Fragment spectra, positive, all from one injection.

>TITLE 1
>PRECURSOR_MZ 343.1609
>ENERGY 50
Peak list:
  54.9666|4
  70.0650|100 (C4H8N+)
  71.0491|7 (C4H7O+)
  72.0807|7 (C4H10N+)
  84.0807|47 (C5H10N+)
  98.0594|6 (C5H8NO+)
  110.0598|10 (C6H8NO+)
  116.0710|13 (C5H10NO2+)
  124.0865|5 (C6H10N3+)
  125.0704|43 (C6H9N2O+)
  126.0556|4 (C6H8NO2+)
  127.0862|22 (C6H11N2O+)
  129.1023|43 (C6H13N2O+)
  152.0822|11 (C7H10N3O+)
  153.0657|84 (C7H9N2O2+)
  195.0758|55 (C9H11N2O3+)
  209.0921|5 (C10H13N2O3+)
  237.0979|9 (C10H13N4O3+)
  272.1348|13
  284.1243|14 (C12H18N3O5+ (C2H5NO lost))
  304.1504|4 (C12H22N3O6+ (C2HN lost))
  326.1449|6
Result: Likely formula C14H22N4O6 ([M+H]+, ion C14H23N4O6+). This scan alone may not settle the call. (p = 0.83) The spectrum may be mixed. It comes off at 657 s.
Ranked candidates for C14H22N4O6 [M+H]+: NCC(=O)N1CCCC1C(=O)NCC(=O)N1CC(O)CC1C(=O)O: 8% | NCC(=O)N1CCCC1C(=O)N1CC(O)CC1C(=O)NCC(=O)O (in silico): 6% | not listed: 86%

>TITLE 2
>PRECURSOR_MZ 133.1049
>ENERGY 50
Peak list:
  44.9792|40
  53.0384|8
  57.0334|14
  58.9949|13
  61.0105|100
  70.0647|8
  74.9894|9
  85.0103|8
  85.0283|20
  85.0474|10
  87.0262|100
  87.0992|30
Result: Ion formula probably C6H14NO2+. What was isolated is the M+1 isotope of that ion. The spectrum may be mixed. It comes off at 657 s.

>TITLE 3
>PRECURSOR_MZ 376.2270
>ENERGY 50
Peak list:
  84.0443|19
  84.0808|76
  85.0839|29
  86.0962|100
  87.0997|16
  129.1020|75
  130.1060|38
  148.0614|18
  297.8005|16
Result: [M+H]+ of C16H30N4O6; a weak lead is aspartylisoleucyllysine, CCC(C)C(NC(=O)C(N)CC(=O)O)C(=O)NC(CCCCN)C(=O)O or something close to it. What was isolated is the M+1 isotope of that ion. (p = 0.52) The spectrum may be mixed. It comes off at 657 s.

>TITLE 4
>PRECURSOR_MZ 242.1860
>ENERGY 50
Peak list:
  55.0268|6
  56.0494|7 (C3H6N+)
  69.0698|8 (C5H9+)
  84.0806|100 (C5H10N+)
  85.0395|9 (C3H5N2O+)
  86.0963|26 (C5H12N+)
  112.0756|9 (C6H10NO+)
  113.1073|13 (C6H13N2+)
  129.1018|49 (C6H13N2O+)
  141.1024|18 (C7H13N2O+)
  197.1651|10 (C11H21N2O+ (CH3NO lost))
  225.1605|31
  242.1863|7 (C12H24N3O2+ precursor)
Result: Likely formula C12H23N3O2 ([M+H]+, ion C12H24N3O2+). (p = 0.77). It comes off at 657 s.
Ranked candidates for C12H23N3O2 [M+H]+: 3-(4-aminobutyl)-6-(2-methylpropyl)piperazine-2,5-dione, CC(C)CC1NC(=O)C(CCCCN)NC1=O: 24% | 3-(4-aminobutyl)-6-[(2S)-butan-2-yl]piperazine-2,5-dione, CCC(C)C1NC(=O)C(CCCCN)NC1=O (in silico): 4% | not listed: 72%

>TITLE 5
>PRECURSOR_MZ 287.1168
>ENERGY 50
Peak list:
  56.0494|20 (C3H6N+)
  61.0105|16 (C2H5S+)
  70.0650|8 (C4H8N+)
  83.0603|7 (C4H7N2+)
  86.0962|6 (C5H12N+)
  93.0446|4 (C5H5N2+)
  95.0601|8 (C5H7N2+)
  104.0528|8 (C4H10NS+)
  110.0711|100 (C5H8N3+)
  148.0873|3
  156.0766|57 (C6H10N3O2+)
  175.1191|5 (C6H15N4O2+)
Result: [M+H]+ of C11H18N4O3S; probably methionylhistidine, CSCCC(N)C(=O)NC(Cc1cnc[nH]1)C(=O)O or a near isomer. Class: Carboxylic acids and derivatives. (p = 0.76). It comes off at 657 s.
Ranked candidates for C11H18N4O3S [M+H]+: methionylhistidine, CSCCC(N)C(=O)NC(Cc1cnc[nH]1)C(=O)O: 76% | not listed: 24%

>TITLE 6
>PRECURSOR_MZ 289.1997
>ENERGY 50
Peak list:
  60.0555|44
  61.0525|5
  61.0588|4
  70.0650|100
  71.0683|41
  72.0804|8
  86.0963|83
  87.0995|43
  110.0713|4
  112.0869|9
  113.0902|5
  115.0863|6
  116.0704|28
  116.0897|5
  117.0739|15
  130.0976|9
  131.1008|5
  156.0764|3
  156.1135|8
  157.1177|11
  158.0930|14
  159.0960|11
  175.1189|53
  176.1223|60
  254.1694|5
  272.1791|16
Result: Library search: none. No confident formula. By mass alone: 130.0976 C5H12N3O+, 115.0863 C5H11N2O+, 112.0869 C5H10N3+, 86.0963 C5H12N+, 72.0804 C4H10N+, 70.0650 C4H8N+. Often a marker: 86.0963 (leucine or isoleucine immonium), 70.0650 (proline immonium); isomers are possible. The spectrum may be mixed. It comes off at 657 s.

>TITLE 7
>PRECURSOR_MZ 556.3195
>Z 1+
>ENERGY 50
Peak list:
  70.0650|100 (C4H8N+)
  72.0806|65 (C4H10N+)
  84.0804|6 (C5H10N+)
  94.0348|5
  94.0682|4
  94.9815|5
  101.0711|9 (C4H9N2O+)
  115.0858|5 (C5H11N2O+)
  116.0708|6 (C5H10NO2+)
  127.0868|17 (C6H11N2O+)
  140.0814|7 (C6H10N3O+)
  155.0820|7 (C7H11N2O2+)
  175.1204|6
  255.1449|8 (C11H19N4O3+)
  312.1650|15 (C11H20N8O3+•)
  556.3177|36 (C23H42N9O7+ precursor)
Result: Likely formula C23H41N9O7 ([M+H]+, ion C23H42N9O7+). (p = 0.82). It comes off at 657 s.

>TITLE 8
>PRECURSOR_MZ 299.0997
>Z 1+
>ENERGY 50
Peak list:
  69.0703|28 (C5H9+)
  86.0963|100 (C5H12N+)
  96.0805|23 (C6H10N+)
  140.1120|20
  163.1071|25 (C6H15N2O3+)
  173.1289|50 (C8H17N2O2+)
  201.1240|50 (C9H17N2O3+ (H3PO4 lost))
Result: Likely formula C9H19N2O7P ([M+H]+, ion C9H20N2O7P+). This scan alone may not settle the call. (p = 0.77). It comes off at 658 s.
Ranked candidates for C9H19N2O7P [M+H]+: CC(C)CC(NC(=O)C(N)COP(=O)(O)O)C(=O)O (in silico): 8% | CC(C)CC(N)C(=O)NC(COP(=O)(O)O)C(=O)O (in silico): 3% | not listed: 89%

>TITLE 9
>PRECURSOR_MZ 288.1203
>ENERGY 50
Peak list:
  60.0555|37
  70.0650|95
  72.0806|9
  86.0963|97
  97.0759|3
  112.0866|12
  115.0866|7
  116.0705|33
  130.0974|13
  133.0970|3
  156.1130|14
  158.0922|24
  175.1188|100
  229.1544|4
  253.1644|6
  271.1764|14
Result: Likely formula C11H18N4O3S ([M+H]+, ion C11H19N4O3S+). What was isolated is the M+1 isotope of that ion. (p = 0.81) The spectrum may be mixed. It comes off at 658 s.

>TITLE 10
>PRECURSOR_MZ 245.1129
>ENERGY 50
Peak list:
  69.0696|7 (C5H9+)
  70.0649|100 (C4H8N+)
  84.0804|16 (C5H10N+)
  85.0842|6
  86.0963|75 (C5H12N+)
Result: Ion formula probably C10H17N2O5+. (p = 0.63) The spectrum may be mixed. It comes off at 658 s.
Ranked candidates for C10H16N2O5 [M+H]+: Prolylglutamic acid, O=C(O)CCC(NC(=O)C1CCCN1)C(=O)O: 13% | Glu-Pro, NC(CCC(=O)O)C(=O)N1CCCC1C(=O)O: 3% | not listed: 84%

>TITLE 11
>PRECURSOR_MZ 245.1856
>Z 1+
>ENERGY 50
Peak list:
  69.0697|8 (C5H9+)
  70.0649|100 (C4H8N+)
  84.0807|18 (C5H10N+)
  85.0843|9
  86.0963|95 (C5H12N+)
  105.0612|3
  202.8364|3
Result: [M+H]+ of C12H24N2O3; a weak lead is H-Leu-Ile-OH, CCC(C)C(NC(=O)C(N)CC(C)C)C(=O)O or something close to it. Class: Carboxylic acids and derivatives. (p = 0.56). It comes off at 658 s.

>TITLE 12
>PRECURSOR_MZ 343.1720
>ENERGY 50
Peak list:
  70.0650|100 (C4H8N+)
  72.0808|13 (C4H10N+)
  84.0807|41 (C5H10N+)
  86.0602|7 (C4H8NO+)
  110.0705|4
  116.0706|8 (C5H10NO2+)
  125.0713|12 (C6H9N2O+)
  127.0864|31 (C6H11N2O+)
  129.1019|44 (C6H13N2O+)
  130.0866|5 (C6H12NO2+)
  147.1119|6 (C6H15N2O2+)
  153.0662|13 (C7H9N2O2+)
  169.1336|6 (C9H17N2O+)
  195.0768|12 (C9H11N2O3+)
  214.1055|5
  302.1991|4
  343.1741|5 (C13H23N6O5+ precursor)
Result: Ion formula C13H23N6O5+; adduct and structure open. This scan alone may not settle the call. (p = 0.91) The spectrum may be mixed. It comes off at 658 s.

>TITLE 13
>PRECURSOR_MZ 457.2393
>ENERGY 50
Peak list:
  56.0064|20
  70.0651|100 (C4H8N+)
  86.0602|65 (C4H8NO+)
  110.0712|54 (C5H8N3+)
  156.0772|42 (C6H10N3O2+)
  173.1290|25 (C8H17N2O2+)
  189.0863|37 (C7H13N2O4+)
  222.8660|20
  306.6686|22
  316.0647|23
  431.0149|21
  433.3308|24
Result: Ion formula probably C19H33N6O7+. (p = 0.50). It comes off at 659 s.

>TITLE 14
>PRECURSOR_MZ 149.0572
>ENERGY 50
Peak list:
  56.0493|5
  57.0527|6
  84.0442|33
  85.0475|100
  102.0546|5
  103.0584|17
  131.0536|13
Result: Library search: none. No confident formula. By mass alone: 102.0546 C4H8NO2+, 84.0442 C4H6NO+, 56.0493 C3H6N+. Often a marker: 84.0442 (glutamate or glutamine fragment); isomers are possible. The spectrum may be mixed. It comes off at 659 s.

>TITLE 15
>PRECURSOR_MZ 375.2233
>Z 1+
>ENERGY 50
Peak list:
  60.0444|3
  70.0651|6 (C4H8N+)
  84.0807|100 (C5H10N+)
  86.0964|26 (C5H12N+)
  129.1021|69 (C6H13N2O+)
  130.0863|6 (C6H12NO2+)
  147.1128|7 (C6H15N2O2+)
  173.1291|6 (C8H17N2O2+)
  175.1196|4 (C6H15N4O2+)
  198.1244|5 (C9H16N3O2+)
  201.1230|5 (C9H17N2O3+)
  209.0923|4
  226.1191|7 (C10H16N3O3+)
  244.1303|5
  260.1974|3
Result: Likely formula C16H30N4O6 ([M+H]+, ion C16H31N4O6+). (p = 0.97). It comes off at 659 s.
Ranked candidates for C16H30N4O6 [M+H]+: isoleucylaspartyllysine, CCC(C)C(N)C(=O)NC(CC(=O)O)C(=O)NC(CCCCN)C(=O)O: 24% | leucylaspartyllysine, CC(C)CC(N)C(=O)NC(CC(=O)O)C(=O)NC(CCCCN)C(=O)O: 7% | not listed: 69%

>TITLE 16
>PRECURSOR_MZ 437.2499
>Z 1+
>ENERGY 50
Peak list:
  70.0649|100 (C4H8N+)
  72.0805|21 (C4H10N+)
  107.0222|9
  109.0259|10
  112.0870|22 (C5H10N3+)
  136.0755|41 (C8H10NO+)
  139.1354|9
  169.1339|10 (C9H17N2O+)
  175.1187|10 (C6H15N4O2+)
  193.0555|8
  206.7555|9
  211.1559|19 (C10H19N4O+)
  245.9326|8
  338.1854|17 (C18H22N6O+•)
  437.2512|16 (C20H33N6O5+ precursor)
Result: Likely formula C20H32N6O5 ([M+H]+, ion C20H33N6O5+). (p = 0.97). It comes off at 659 s.
Ranked candidates for C20H32N6O5 [M+H]+: Arg-Val-Tyr, CC(C)C(NC(=O)C(N)CCCN=C(N)N)C(=O)NC(Cc1ccc(O)cc1)C(=O)O: 17% | not listed: 83%

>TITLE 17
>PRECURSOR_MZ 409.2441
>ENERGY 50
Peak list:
  56.0492|4
  72.0809|6 (C4H10N+)
  84.0807|100 (C5H10N+)
  91.0543|12 (C7H7+)
  119.0493|8 (C8H7O+)
  129.1021|86 (C6H13N2O+)
  136.0755|37 (C8H10NO+)
  147.1127|7 (C6H15N2O2+)
  246.1808|6 (C11H24N3O3+)
Result: [M+H]+ of C20H32N4O5; a weak lead is Lys-Val-Tyr, CC(C)C(NC(=O)C(N)CCCCN)C(=O)NC(Cc1ccc(O)cc1)C(=O)O or something close to it. (p = 0.67). It comes off at 659 s.
Ranked candidates for C20H32N4O5 [M+H]+: Lys-Val-Tyr, CC(C)C(NC(=O)C(N)CCCCN)C(=O)NC(Cc1ccc(O)cc1)C(=O)O: 67% | not listed: 33%

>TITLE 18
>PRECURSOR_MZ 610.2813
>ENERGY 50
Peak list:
  70.0650|100 (C4H8N+)
  86.0600|28 (C4H8NO+)
  114.0552|6 (C5H8NO2+)
  127.0866|38 (C6H11N2O+)
  129.0148|6
  155.0817|24 (C7H11N2O2+)
  189.0868|15 (C7H13N2O4+)
  286.1403|23
Result: [M+H]+ of C26H39N7O10; a weak lead is NCC(=O)N1CCCC1C(=O)N1CC(O)CC1C(=O)NCC(=O)N1CCCC1C(=O)N1CC(O)CC1C(=O)NCC(=O)O or something close to it. (p = 0.55). It comes off at 660 s.
Ranked candidates for C26H39N7O10 [M+H]+: NCC(=O)N1CCCC1C(=O)N1CC(O)CC1C(=O)NCC(=O)N1CCCC1C(=O)N1CC(O)CC1C(=O)NCC(=O)O: 55% | not listed: 45%

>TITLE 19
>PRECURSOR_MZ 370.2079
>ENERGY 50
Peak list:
  69.0699|8 (C5H9+)
  74.0602|4 (C3H8NO+)
  83.0601|4 (C4H7N2+)
  84.0436|3
  86.0963|39 (C5H12N+)
  95.0604|9 (C5H7N2+)
  100.0672|3
  110.0712|100 (C5H8N3+)
  156.0765|73 (C6H10N3O2+)
  162.2059|4
  164.1621|4
  187.1437|5 (C9H19N2O2+)
  189.0481|4
  195.0872|3
  239.1135|10 (C10H15N4O3+)
  257.1242|16 (C10H17N4O4+)
Result: [M+H]+ of C16H27N5O5; a weak lead is CCC(C)C(N)C(=O)NC(C(=O)NC(Cc1cnc[nH]1)C(=O)O)C(C)O or something close to it. (p = 0.52). It comes off at 660 s.
Ranked candidates for C16H27N5O5 [M+H]+: CCC(C)C(N)C(=O)NC(C(=O)NC(Cc1cnc[nH]1)C(=O)O)C(C)O: 39% | CC(C)CC(N)C(=O)NC(C(=O)NC(Cc1cnc[nH]1)C(=O)O)C(C)O: 3% | not listed: 58%

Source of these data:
Source: Escherichia coli
Mass spectrometer: Thermo Orbitrap Exploris 240
Run details: strain: clinical isolate; time: 2 h; dose: 4x MIC; material: culture supernatant; treatment: 4MIC CZA - 0MIC TGC; sample source: E coli bacteria medium supernatant
Dataset: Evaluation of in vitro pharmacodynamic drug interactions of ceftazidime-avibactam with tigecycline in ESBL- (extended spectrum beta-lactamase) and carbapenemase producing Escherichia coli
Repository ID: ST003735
